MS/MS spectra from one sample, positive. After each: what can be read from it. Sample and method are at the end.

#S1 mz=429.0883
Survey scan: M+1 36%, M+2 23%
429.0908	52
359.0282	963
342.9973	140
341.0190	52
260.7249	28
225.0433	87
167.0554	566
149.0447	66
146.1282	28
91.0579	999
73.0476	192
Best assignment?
Likely siloxane background ion. Confidence 0.95. Elutes at 125 s.

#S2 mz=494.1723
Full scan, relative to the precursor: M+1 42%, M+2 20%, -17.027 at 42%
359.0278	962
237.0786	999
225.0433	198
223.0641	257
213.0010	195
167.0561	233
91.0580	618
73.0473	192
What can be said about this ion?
Likely siloxane background ion. Confidence 0.95. Elutes at 125 s.

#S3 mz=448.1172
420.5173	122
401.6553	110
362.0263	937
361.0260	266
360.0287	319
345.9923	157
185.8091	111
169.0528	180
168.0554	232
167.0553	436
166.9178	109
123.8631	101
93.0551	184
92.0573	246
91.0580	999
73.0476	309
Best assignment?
Likely metal adduct ion. Confidence 0.54. Elutes at 125 s.

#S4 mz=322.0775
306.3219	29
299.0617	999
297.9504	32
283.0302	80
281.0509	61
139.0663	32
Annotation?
Likely siloxane background ion. Confidence 0.95. Elutes at 125 s.

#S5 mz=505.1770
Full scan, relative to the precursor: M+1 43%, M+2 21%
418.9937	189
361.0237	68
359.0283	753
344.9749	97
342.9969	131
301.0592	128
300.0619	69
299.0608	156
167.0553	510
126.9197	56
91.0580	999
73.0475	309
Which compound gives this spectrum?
Likely siloxane background ion. Confidence 0.95. Elutes at 126 s.

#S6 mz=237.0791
237.0791	999	C12H14ClN2O+ precursor
223.0645	145	C11H12ClN2O+ loss of CH2
82.0727	37
61.9526	41
Identity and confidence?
Ion formula probably C12H14ClN2O+. Confidence 0.54. Elutes at 126 s.

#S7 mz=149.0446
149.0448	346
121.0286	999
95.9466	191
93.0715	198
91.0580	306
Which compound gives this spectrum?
Ion formula probably C5H9O5+. This scan alone may not settle the call. Elutes at 126 s.

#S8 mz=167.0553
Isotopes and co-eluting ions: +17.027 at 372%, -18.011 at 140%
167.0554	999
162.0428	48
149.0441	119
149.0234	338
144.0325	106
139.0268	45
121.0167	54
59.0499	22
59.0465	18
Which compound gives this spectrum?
Composition C5H11O6+; not identified further. This scan alone may not settle the call. Elutes at 127 s.

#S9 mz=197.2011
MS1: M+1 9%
197.2013	999	C12H25N2+ precursor
100.1126	157	C6H14N+ loss of C6H11N
98.0968	124	C6H12N+ loss of C6H13N
71.0862	174	C5H11+
Which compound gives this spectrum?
Ion formula probably C12H25N2+. Confidence 0.81. Elutes at 127 s.

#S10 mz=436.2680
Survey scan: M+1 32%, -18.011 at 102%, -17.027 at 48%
413.3465	197
250.1473	175
209.1175	999	C12H17O3+
135.0807	240	C9H11O+
131.8270	172
122.1456	170
117.0543	181	C5H9O3+
76.0020	144
53.9331	143
Identity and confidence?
Ion formula probably C24H38NO6+. This scan alone may not settle the call. Confidence 0.81. Elutes at 127 s.

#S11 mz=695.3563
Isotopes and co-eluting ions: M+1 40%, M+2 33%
298.8040	131
266.2365	132
120.1395	114
59.0612	999	C2H7N2+
Identity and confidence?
Ion formula probably C35H57N2O8P2+. This ion alone may not settle the call. Confidence 0.73. Elutes at 127 s.

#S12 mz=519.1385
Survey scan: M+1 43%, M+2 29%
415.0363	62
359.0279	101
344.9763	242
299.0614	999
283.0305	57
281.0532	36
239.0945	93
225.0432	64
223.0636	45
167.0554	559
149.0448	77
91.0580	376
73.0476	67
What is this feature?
Likely siloxane background ion. Confidence 0.95. Elutes at 128 s.

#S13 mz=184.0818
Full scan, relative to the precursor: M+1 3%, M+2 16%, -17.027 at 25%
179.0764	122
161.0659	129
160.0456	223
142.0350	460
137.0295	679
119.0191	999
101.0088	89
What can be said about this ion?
Reads as magnesium adduct ion (MgC7H14NO3+). Confidence 0.67. Elutes at 128 s.

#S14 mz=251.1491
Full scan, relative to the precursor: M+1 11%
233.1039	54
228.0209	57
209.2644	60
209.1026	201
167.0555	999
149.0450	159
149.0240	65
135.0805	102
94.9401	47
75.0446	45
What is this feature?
Precursor loses C3H6 to 209.1026. Formula: undetermined. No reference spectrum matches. Elutes at 128 s.

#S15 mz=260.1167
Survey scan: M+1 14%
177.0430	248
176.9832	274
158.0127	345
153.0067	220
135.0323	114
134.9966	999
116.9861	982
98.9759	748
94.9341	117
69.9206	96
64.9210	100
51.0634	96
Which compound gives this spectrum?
Reads as calcium adduct ion (CaC10H22NO4+). Confidence 0.93. Elutes at 128 s.

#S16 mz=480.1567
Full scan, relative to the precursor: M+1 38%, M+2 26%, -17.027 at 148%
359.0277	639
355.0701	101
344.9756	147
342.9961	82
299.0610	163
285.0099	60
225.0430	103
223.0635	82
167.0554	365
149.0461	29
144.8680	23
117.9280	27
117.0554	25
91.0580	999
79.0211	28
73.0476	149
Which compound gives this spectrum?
Likely siloxane background ion. Confidence 0.95. Elutes at 129 s.

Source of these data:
Organism or sample type: Homo sapiens
MS platform: Thermo Scientific Q Exactive Orbitrap
Study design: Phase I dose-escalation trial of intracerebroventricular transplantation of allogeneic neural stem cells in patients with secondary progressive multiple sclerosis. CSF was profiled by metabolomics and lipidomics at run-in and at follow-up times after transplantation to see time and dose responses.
Sample: time: 1 month after transplantation; treatment: intracerebroventricular transplantation of allogeneic neural stem cells; material: cerebrospinal fluid; method: lipidomics positive mode; clinical group: secondary progressive multiple sclerosis
Title: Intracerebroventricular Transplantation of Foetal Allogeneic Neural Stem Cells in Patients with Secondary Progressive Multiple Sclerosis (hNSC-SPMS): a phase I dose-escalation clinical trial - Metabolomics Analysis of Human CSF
